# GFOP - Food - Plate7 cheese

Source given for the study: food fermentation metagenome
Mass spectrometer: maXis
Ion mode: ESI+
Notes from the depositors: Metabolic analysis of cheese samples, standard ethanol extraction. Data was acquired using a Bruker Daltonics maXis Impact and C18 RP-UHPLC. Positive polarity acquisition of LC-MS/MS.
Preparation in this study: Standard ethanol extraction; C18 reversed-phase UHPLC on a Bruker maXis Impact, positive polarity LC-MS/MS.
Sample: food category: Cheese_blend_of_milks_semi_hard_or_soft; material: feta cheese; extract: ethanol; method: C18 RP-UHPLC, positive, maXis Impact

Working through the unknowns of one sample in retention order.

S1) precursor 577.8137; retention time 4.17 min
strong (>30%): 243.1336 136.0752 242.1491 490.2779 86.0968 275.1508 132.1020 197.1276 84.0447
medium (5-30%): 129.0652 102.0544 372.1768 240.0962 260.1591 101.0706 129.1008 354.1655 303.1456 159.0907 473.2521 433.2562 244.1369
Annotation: By mass alone: 159.0907 C10H11N2+, 132.1020 C6H14NO2+, 129.0652 C5H9N2O2+, 102.0544 C4H8NO2+, 101.0706 C4H9N2O+, 86.0968 C5H12N+, 84.0447 C4H6NO+. Commonly read as 159.0907 (tryptophan immonium), 86.0968 (leucine or isoleucine immonium), 84.0447 (glutamate or glutamine fragment), though other structures fit.

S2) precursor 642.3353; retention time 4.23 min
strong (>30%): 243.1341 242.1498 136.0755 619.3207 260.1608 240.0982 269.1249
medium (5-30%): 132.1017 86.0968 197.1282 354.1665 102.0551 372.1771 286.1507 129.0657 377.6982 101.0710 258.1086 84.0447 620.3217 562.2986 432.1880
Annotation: By mass alone: 136.0755 C8H10NO+, 132.1017 C6H14NO2+, 129.0657 C5H9N2O2+, 102.0551 C4H8NO2+, 101.0710 C4H9N2O+, 86.0968 C5H12N+, 84.0447 C4H6NO+. Commonly read as 136.0755 (tyrosine immonium), 86.0968 (leucine or isoleucine immonium), 84.0447 (glutamate or glutamine fragment), though other structures fit.

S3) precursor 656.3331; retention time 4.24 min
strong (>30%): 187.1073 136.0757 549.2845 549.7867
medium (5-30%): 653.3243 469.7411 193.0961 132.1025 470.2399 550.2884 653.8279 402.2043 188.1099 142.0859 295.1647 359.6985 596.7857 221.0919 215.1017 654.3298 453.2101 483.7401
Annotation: By mass alone: 136.0757 C8H10NO+, 132.1025 C6H14NO2+. Commonly read as 136.0757 (tyrosine immonium), though other structures fit.

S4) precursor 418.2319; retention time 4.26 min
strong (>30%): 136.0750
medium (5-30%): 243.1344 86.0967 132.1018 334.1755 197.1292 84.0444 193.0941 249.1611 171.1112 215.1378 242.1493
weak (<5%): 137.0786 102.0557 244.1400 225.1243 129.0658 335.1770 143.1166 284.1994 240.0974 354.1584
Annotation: By mass alone: 132.1018 C6H14NO2+, 86.0967 C5H12N+, 84.0444 C4H6NO+. Commonly read as 86.0967 (leucine or isoleucine immonium), though other structures fit.

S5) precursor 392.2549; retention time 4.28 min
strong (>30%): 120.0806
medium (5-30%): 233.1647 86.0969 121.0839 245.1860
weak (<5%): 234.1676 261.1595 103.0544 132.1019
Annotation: Tentatively Phe-Leu-Ile, CCC(C)C(NC(=O)C(CC(C)C)NC(=O)C(N)Cc1ccccc1)C(=O)O or a related isomer (C21H33N3O4, [M+H]+). Likely class: Polypeptides.
Peaks: 245.1860 C12H25N2O3+; 233.1647 C14H21N2O+; 120.0806 C8H10N+; 86.0969 C5H12N+

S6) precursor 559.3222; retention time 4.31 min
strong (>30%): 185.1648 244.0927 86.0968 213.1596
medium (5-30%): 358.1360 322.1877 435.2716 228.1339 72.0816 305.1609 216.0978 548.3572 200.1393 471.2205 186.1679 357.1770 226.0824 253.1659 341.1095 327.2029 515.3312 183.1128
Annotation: By mass alone: 86.0968 C5H12N+, 72.0816 C4H10N+. Commonly read as 86.0968 (leucine or isoleucine immonium), though other structures fit.

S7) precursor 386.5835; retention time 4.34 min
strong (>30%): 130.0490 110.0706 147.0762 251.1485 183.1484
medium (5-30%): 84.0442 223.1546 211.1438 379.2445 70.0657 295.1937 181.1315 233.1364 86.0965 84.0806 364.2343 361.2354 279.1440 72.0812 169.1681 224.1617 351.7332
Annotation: By mass alone: 147.0762 C5H11N2O3+, 130.0490 C5H8NO3+, 110.0706 C5H8N3+, 86.0965 C5H12N+, 84.0806 C5H10N+, 84.0442 C4H6NO+, 72.0812 C4H10N+, 70.0657 C4H8N+. Commonly read as 110.0706 (histidine immonium), 84.0442 (glutamate or glutamine fragment), 70.0657 (proline immonium), though other structures fit.

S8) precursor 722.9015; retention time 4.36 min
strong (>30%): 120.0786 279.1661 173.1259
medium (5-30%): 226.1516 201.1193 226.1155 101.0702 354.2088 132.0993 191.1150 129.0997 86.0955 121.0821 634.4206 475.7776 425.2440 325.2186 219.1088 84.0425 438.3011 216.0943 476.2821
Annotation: By mass alone: 101.0702 C4H9N2O+, 86.0955 C5H12N+.

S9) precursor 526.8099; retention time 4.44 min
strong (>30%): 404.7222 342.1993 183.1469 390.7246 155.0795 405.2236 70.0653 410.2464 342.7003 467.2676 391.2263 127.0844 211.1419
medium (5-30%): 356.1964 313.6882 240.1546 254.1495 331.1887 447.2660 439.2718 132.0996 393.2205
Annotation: By mass alone: 70.0653 C4H8N+. Commonly read as 70.0653 (proline immonium), though other structures fit.

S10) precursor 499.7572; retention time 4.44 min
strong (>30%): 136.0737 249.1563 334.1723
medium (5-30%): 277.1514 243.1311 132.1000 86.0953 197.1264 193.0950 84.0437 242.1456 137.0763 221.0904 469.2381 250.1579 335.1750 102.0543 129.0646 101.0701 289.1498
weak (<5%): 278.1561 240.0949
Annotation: By mass alone: 102.0543 C4H8NO2+, 101.0701 C4H9N2O+, 86.0953 C5H12N+, 84.0437 C4H6NO+. Commonly read as 86.0953 (leucine or isoleucine immonium), though other structures fit.

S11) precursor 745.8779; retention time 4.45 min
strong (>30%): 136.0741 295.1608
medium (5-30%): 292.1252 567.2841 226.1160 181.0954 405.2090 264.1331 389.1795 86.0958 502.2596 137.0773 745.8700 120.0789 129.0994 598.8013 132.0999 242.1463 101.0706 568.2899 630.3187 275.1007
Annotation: By mass alone: 101.0706 C4H9N2O+, 86.0958 C5H12N+.

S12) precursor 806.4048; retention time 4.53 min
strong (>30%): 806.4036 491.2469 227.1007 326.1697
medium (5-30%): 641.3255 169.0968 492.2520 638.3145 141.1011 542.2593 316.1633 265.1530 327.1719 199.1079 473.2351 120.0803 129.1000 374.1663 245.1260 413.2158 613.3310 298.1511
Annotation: [M+H]+ of C41H55N7O10; probably CC(N)C(=O)N1CCCC1C(=O)NC(Cc1ccccc1)C(=O)N1CCCC1C(=O)NC(CCC(=O)O)C(=O)NC(C(=O)NC(Cc1ccccc1)C(=O)O)C(C)C or a near isomer. Likely class: Carboxylic acids and derivatives.
Possible structures for C41H55N7O10 [M+H]+ (probability): CC(N)C(=O)N1CCCC1C(=O)NC(Cc1ccccc1)C(=O)N1CCCC1C(=O)NC(CCC(=O)O)C(=O)NC(C(=O)NC(Cc1ccccc1)C(=O)O)C(C)C, p=74%; other, p=26%
Peaks: 806.4036 precursor; 613.3310 C31H45N6O7+; 542.2593 C27H36N5O7+; 298.1511 C12H20N5O4+; 199.1079 C9H15N2O3+; 169.0968 C8H13N2O2+; 141.1011 C7H13N2O+; 120.0803 C8H10N+

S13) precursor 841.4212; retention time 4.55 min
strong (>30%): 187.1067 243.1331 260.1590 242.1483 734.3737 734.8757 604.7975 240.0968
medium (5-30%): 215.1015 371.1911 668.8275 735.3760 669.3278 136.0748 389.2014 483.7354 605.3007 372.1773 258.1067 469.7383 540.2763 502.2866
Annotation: Not annotated.

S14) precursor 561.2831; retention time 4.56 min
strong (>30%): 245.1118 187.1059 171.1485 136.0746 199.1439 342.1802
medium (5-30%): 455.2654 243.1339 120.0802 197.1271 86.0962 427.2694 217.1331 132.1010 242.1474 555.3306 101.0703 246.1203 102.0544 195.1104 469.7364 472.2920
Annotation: By mass alone: 120.0802 C8H10N+, 102.0544 C4H8NO2+, 101.0703 C4H9N2O+, 86.0962 C5H12N+. Commonly read as 120.0802 (phenylalanine immonium), 86.0962 (leucine or isoleucine immonium), though other structures fit.

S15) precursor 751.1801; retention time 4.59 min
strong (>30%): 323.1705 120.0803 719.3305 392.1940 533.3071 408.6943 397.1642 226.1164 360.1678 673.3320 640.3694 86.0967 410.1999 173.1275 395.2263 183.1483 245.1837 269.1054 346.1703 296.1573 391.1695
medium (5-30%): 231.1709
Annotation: By mass alone: 120.0803 C8H10N+, 86.0967 C5H12N+. Commonly read as 120.0803 (phenylalanine immonium), 86.0967 (leucine or isoleucine immonium), though other structures fit.
